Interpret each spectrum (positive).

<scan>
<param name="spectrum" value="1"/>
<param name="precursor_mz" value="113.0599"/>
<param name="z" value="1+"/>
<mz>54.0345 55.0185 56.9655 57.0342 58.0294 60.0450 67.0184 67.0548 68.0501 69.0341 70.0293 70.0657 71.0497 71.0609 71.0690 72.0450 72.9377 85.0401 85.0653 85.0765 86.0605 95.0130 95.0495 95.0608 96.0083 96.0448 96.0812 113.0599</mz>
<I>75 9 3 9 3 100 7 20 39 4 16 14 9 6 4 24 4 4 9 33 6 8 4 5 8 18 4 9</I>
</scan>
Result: Mass differences fit CH2O2 to 67.0548. By mass alone: 85.0653 C5H9O+, 72.0450 C3H6NO+, 71.0609 C3H7N2+, 71.0497 C4H7O+, 70.0293 C3H4NO+, 68.0501 C4H6N+, 67.0548 C5H7+, 67.0184 C4H3O+, 57.0342 C3H5O+, 55.0185 C3H3O+, 54.0345 C3H4N+. Formula: undetermined. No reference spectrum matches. Retention 24.6 min.

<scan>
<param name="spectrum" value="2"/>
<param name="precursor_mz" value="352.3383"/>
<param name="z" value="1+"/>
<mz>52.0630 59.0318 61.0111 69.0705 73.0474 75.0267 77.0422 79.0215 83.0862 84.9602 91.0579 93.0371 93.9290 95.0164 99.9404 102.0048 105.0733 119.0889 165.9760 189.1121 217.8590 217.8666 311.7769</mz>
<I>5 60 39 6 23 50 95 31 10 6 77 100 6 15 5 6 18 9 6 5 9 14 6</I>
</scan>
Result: By mass alone: 83.0862 C6H11+, 69.0705 C5H9+. Formula: undetermined. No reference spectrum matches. Retention 24.6 min.

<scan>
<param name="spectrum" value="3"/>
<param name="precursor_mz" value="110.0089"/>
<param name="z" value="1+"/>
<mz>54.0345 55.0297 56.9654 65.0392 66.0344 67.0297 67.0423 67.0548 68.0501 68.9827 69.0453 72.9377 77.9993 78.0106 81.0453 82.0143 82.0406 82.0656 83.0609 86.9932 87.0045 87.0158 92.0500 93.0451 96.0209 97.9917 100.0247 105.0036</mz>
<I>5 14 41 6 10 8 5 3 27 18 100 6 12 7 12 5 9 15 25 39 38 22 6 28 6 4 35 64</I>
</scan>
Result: Reads as magnesium adduct ion (MgC3H4NO2+). This scan alone may not settle the call. Confidence 0.81. Retention 24.6 min.

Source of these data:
Source: Arabidopsis thaliana
Mass spectrometer: Q Exactive
Study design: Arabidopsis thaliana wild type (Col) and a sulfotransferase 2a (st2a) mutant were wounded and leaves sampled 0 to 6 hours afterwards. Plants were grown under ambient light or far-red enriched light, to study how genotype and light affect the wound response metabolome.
Treatment: wounding
Material: leaves
Method: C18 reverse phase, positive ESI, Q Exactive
Genotype: wild type (Col)
Setting: ambient light
Extract: methanol-water (1:1)
Time: 0 h after wounding
Project: Athaliana WT mutant 0-6h positive mode
Repository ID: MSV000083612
